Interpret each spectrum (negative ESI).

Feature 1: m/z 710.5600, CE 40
255.2351	25
258.0826	14
281.2502	100	C18H33O2-
302.2807	31
What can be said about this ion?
Ion formula probably C41H76NO8-. Estimated probability 0.90. Observed at 15.3 min.

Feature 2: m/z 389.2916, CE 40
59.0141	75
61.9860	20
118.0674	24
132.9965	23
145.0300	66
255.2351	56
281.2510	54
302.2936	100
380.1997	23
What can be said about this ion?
Ion formula probably C21H41O6-. Observed at 15.0 min.

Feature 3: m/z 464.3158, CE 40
78.9591	78	O3P-
96.9631	10
140.0125	25	C2H7NO4P-
169.2163	9
172.0444	9
196.0395	13	C5H11NO5P-
267.2714	18
302.2951	19
464.3139	100	C23H47NO6P- precursor
Best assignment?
Ion C23H47NO6P-, likely [M-H]- of C23H48NO6P; structure open. Likely class: Glycerophospholipids. Estimated probability 0.94. Observed at 15.4 min.

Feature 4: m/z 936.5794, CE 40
78.9596	39	O3P-
140.1841	27
327.2332	100	C22H31O2-
357.9893	26
443.9200	25
445.1991	25
862.5349	36
Which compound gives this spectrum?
A weak lead: PC 44:12, C52H80NO8P, [M+CH3COO]-. Estimated probability 0.59. Observed at 15.4 min.

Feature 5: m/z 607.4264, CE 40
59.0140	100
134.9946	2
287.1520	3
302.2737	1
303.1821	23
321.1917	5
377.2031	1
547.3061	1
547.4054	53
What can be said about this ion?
Neutral losses: C2H4O2 to 547.4054. No confident formula. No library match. Observed at 15.4 min.

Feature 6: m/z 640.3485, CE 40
78.9591	65	O3P-
101.0245	15	C4H5O3-
101.9155	8
152.9963	93	C3H6O5P-
265.0667	9
283.2646	100	C18H35O2-
302.2839	34
363.1475	15	C15H26NO7P-•
364.1498	24
395.1765	63
396.1762	83
419.2571	59	C21H40O6P-
437.2657	39
521.2897	53	C25H46O9P- (loss of C4H9NO3)
608.3191	41
Which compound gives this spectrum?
Ion formula probably C29H55NO12P-. Estimated probability 0.57. Observed at 15.1 min.

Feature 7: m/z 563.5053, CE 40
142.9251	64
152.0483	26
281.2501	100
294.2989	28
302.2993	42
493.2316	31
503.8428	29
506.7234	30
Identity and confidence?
Ion formula probably C36H67O4-. Some main peaks are unassigned, so the spectrum may be mixed. Observed at 15.1 min.

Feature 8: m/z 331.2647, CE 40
59.0140	3	C2H3O2-
71.0139	1	C3H3O2-
233.2280	1	C17H29- (loss of C5H6O2)
287.2752	4	C21H35- (loss of CO2)
302.2979	1
313.2542	1	C22H33O- (loss of H2O)
331.2646	100	C22H35O2- precursor
Identity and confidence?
Ion C22H35O2-, likely [M-H]- of C22H36O2; structure open. Likely class: Fatty Acyls. Estimated probability 0.99. Observed at 15.1 min.

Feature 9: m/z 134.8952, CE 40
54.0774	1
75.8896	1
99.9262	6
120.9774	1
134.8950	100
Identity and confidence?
Reads as inorganic or metal-containing ion. Estimated probability 0.65. Observed at 15.2 min.

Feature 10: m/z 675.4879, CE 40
185.1846	4
281.2494	100	C18H33O2-
302.2809	10
503.7216	4
Annotation?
Ion formula probably C40H67O8-. This scan alone may not settle the call. Estimated probability 0.85. Observed at 15.1 min.

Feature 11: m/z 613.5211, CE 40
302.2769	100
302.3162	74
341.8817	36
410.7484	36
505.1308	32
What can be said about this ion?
Ion formula probably C40H69O4-. Some main peaks are unassigned, so the spectrum may be mixed. Observed at 15.1 min.

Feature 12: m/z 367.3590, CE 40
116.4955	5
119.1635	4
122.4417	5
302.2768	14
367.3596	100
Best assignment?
Ion formula probably C24H47O2-. This scan alone may not settle the call. Observed at 15.2 min.

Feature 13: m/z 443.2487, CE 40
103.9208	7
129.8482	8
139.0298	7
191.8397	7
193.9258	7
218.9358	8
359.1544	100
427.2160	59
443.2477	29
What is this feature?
Formula candidates: C23H39O6S- 0.32. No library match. Observed at 15.4 min.

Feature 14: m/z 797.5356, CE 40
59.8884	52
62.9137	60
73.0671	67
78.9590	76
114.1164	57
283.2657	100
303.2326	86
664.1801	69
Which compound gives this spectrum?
Ion C44H78O10P-, likely [M-H]- of C44H79O10P; structure open. Observed at 15.5 min.

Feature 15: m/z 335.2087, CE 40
60.9753	5
74.9911	2
76.9703	3
90.9860	5
93.0014	1
94.9811	2
108.9966	16
118.9627	1
134.9944	7	C3H3O6-
136.9736	4	C2HO7- (loss of C14H30)
149.0103	3	C4H5O6- (loss of C12H26O)
150.9891	1
152.9684	1
161.0099	1
165.0051	7	C4H5O7- (loss of C12H26)
281.2493	8
287.1511	9	C14H23O6- (loss of C2H8O)
299.2006	1
301.2149	1
303.1822	57	C15H27O6- (loss of CH4O)
303.2664	1
304.1850	2
319.1771	3	C15H27O7- (loss of CH4)
321.1934	6	C15H29O7- (loss of CH2)
321.2393	1
331.1896	1
333.2053	4
335.2085	100
Which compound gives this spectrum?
Ion formula probably C16H31O7-. Another ion of the same compound would help confirm this. Estimated probability 0.67. Observed at 15.0 min.

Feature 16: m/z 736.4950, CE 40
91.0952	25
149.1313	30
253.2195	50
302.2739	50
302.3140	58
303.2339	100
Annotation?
Ion C41H71NO8P-, likely [M-H]- of C41H72NO8P; structure open. Observed at 15.5 min.

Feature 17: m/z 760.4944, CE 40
78.9591	99	O3P-
111.9351	19
144.8417	20
152.9966	39	C3H6O5P-
253.2175	58	C16H29O2-
255.2333	100	C16H31O2-
281.2495	41	C18H33O2-
283.2411	26
327.2338	69	C22H31O2-
391.2242	28
500.1327	22
549.3978	20	C36H53O4-
642.6533	21
673.4798	51
760.4949	49	C43H71NO8P- precursor
Best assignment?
Ion C43H71NO8P-, likely [M-H]- of C43H72NO8P; structure open. This scan alone may not settle the call. Estimated probability 0.79. Observed at 15.2 min.

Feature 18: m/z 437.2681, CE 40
78.9593	55	O3P-
152.9963	100	C3H6O5P-
172.9561	3
294.1978	4
302.3014	5
437.2690	19	C21H42O7P- precursor
What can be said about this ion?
A weak lead: LPA 18:0, C21H43O7P, [M-H]-. Estimated probability 0.66. Observed at 15.2 min.

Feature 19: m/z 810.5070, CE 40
59.0140	41	C2H3O2-
66.0524	30
78.9592	100	O3P-
103.0991	23
128.0759	27
150.1251	23
152.9978	29
236.0457	24
283.2395	42
283.2698	37
302.2810	50
303.2329	92	C20H31O2-
327.2325	90	C15H36O5P-
419.2570	57	C21H40O6P-
525.4941	27	C36H63NO-•
810.5093	45	C47H73NO8P- precursor
Identity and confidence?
Likely the lipid PE 42:10 (C47H74NO8P, [M-H]-). This scan alone may not settle the call. Estimated probability 0.74. Observed at 15.3 min.

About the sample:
Organism: Mus musculus
Mass spectrometer: Thermo Q Exactive HF hybrid Orbitrap
Sample: material: anterior cingulate cortex; genotype: FMR1 knockout; sample source: Anterior Cingulate Cortex; chromatography: Reversed phase; Thermo Hypersil GOLD aQ (100 x 2.1mm,1.9um); treatment: KO
Study: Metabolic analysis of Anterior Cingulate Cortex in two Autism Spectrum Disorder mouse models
